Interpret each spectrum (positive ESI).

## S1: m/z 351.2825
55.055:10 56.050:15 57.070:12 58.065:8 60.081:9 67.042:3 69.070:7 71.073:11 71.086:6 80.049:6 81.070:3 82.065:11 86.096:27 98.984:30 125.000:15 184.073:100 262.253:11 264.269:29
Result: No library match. No confident formula. Fragments with one fitting formula: 86.096 C5H12N+, 82.065 C5H8N+, 80.049 C5H6N+, 71.086 C5H11+, 69.070 C5H9+, 60.081 C3H10N+, 58.065 C3H8N+, 57.070 C4H9+, 56.050 C3H6N+, 55.055 C4H7+. RT 12.4 min.

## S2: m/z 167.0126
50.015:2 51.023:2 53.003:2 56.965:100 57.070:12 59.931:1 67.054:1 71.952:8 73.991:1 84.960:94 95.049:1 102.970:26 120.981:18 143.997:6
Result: Likely inorganic or metal-containing ion. RT 12.3 min.

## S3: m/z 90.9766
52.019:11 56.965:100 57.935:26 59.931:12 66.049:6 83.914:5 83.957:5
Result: Likely inorganic or metal-containing ion. RT 12.5 min.

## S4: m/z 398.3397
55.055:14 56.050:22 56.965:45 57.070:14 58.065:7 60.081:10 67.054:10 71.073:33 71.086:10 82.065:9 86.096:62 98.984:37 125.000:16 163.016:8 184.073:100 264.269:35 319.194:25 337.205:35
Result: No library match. No confident formula. Fragments with one fitting formula: 86.096 C5H12N+, 82.065 C5H8N+, 71.086 C5H11+, 67.054 C5H7+, 60.081 C3H10N+, 58.065 C3H8N+, 57.070 C4H9+, 56.050 C3H6N+, 55.055 C4H7+. RT 12.5 min.

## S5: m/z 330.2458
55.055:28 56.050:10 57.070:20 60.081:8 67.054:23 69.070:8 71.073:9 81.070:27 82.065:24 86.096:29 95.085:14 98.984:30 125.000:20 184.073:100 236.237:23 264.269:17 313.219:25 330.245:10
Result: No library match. No confident formula. Neutral losses: NH3 to 313.219. Fragments with one fitting formula: 95.085 C7H11+, 86.096 C5H12N+, 82.065 C5H8N+, 81.070 C6H9+, 69.070 C5H9+, 67.054 C5H7+, 60.081 C3H10N+, 57.070 C4H9+, 56.050 C3H6N+, 55.055 C4H7+. RT 12.4 min.

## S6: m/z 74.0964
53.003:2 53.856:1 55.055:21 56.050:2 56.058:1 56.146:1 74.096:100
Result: Best ion formula, uncertain: C4H12N+. RT 12.3 min.

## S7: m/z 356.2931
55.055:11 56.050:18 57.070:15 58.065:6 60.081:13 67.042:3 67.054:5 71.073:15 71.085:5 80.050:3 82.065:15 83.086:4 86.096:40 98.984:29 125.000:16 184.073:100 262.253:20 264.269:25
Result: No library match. No confident formula. Fragments with one fitting formula: 86.096 C5H12N+, 82.065 C5H8N+, 71.085 C5H11+, 67.054 C5H7+, 60.081 C3H10N+, 58.065 C3H8N+, 57.070 C4H9+, 56.050 C3H6N+, 55.055 C4H7+. RT 12.4 min.

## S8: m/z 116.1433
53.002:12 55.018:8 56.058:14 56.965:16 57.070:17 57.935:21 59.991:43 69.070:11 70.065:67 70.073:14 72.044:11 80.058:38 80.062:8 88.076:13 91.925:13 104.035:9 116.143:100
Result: Best ion formula, uncertain: C7H18N+. A better scan would help confirm this. RT 12.5 min.

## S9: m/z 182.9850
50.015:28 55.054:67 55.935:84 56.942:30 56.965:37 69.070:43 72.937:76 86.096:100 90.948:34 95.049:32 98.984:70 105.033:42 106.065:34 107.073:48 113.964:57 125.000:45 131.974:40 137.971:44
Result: Likely inorganic or metal-containing ion. A better scan would help confirm this. RT 12.3 min.

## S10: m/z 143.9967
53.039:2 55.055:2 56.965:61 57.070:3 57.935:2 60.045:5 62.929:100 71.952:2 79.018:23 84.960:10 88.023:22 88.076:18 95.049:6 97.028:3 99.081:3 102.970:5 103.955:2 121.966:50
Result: Likely inorganic or metal-containing ion. RT 12.5 min.

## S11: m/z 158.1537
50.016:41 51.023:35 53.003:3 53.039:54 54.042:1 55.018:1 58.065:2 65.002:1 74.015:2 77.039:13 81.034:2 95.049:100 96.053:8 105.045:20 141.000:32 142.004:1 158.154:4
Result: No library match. No confident formula. RT 12.4 min.

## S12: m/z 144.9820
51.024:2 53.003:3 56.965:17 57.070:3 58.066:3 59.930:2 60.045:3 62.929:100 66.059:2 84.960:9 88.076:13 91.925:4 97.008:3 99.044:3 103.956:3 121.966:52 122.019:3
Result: Likely inorganic or metal-containing ion. RT 12.3 min.

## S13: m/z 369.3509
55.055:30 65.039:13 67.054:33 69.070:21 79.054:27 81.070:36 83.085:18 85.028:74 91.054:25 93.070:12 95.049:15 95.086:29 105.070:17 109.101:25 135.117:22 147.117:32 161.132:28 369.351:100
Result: Ion formula C27H45+; adduct and structure open. Class: Steroids and steroid derivatives. RT 12.4 min.
Fragment ions: 55.055: C4H7+ | 65.039: C5H5+ | 67.054: C5H7+ | 69.070: C5H9+ | 79.054: C6H7+ | 81.070: C6H9+ | 83.085: C6H11+ | 91.054: C7H7+ | 93.070: C7H9+ | 95.086: C7H11+ | 105.070: C8H9+ | 109.101: C8H13+ | 135.117: C10H15+ | 147.117: C11H15+ | 161.132: C12H17+ | 369.351: C27H45+ (precursor)
Structure candidates, most likely first: Cholestan-3-One, CC(C)CCCC(C)C1CCC2C3CCC4CC(=O)CCC4(C)C3CCC12C as [M+H-H2O]+: 0.18 | 5-beta-cholestan-3-beta,6-beta-diol, CC(C)CCCC(C)C1CCC2C3CC(O)C4CC(O)CCC4(C)C3CCC12C as [M+H-2H2O]+: 0.07 | 5beta-cholestane-3alpha,7alpha-diol, CC(C)CCCC(C)C1CCC2C3C(O)CC4CC(O)CCC4(C)C3CCC12C as [M+H-2H2O]+: 0.06 | 5alpha-Hydroxycholesterol, CC(C)CCCC(C)C1CCC2C3CCC4(O)CC(O)CCC4(C)C3CCC12C as [M+H-2H2O]+: 0.06 | CC(C)CCCC(C)C1CCC2C3CCC4CC(O)CC(O)C4(C)C3CCC12C as [M+H-2H2O]+: 0.05 | none of these: 0.58

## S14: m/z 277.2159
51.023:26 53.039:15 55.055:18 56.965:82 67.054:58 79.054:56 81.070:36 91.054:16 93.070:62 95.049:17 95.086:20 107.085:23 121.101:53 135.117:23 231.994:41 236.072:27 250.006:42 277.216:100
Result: Ion formula C18H29O2+; adduct and structure open. RT 12.4 min.
Fragment ions: 51.023: C4H3+ | 53.039: C4H5+ | 55.055: C4H7+ | 67.054: C5H7+ | 79.054: C6H7+ | 81.070: C6H9+ | 91.054: C7H7+ | 93.070: C7H9+ | 95.049: C6H7O+ | 95.086: C7H11+ | 107.085: C8H11+ | 121.101: C9H13+ | 135.117: C10H15+ | 277.216: C18H29O2+ (precursor)

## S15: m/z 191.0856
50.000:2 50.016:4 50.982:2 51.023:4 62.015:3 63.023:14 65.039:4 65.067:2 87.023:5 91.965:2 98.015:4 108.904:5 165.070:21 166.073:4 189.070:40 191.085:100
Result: Best ion formula, uncertain: C15H11+. RT 12.5 min.
Fragment ions: 50.016: C4H2+• | 51.023: C4H3+ | 63.023: C5H3+ | 65.039: C5H5+ | 165.070: C13H9+ | 191.085: C15H11+ (precursor)

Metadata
Source: Homo sapiens
Mass spectrometer: Q Exactive
Study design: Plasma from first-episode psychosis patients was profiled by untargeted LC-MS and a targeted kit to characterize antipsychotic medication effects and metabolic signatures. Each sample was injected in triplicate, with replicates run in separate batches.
Material: plasma
Clinical group: first episode psychosis
Data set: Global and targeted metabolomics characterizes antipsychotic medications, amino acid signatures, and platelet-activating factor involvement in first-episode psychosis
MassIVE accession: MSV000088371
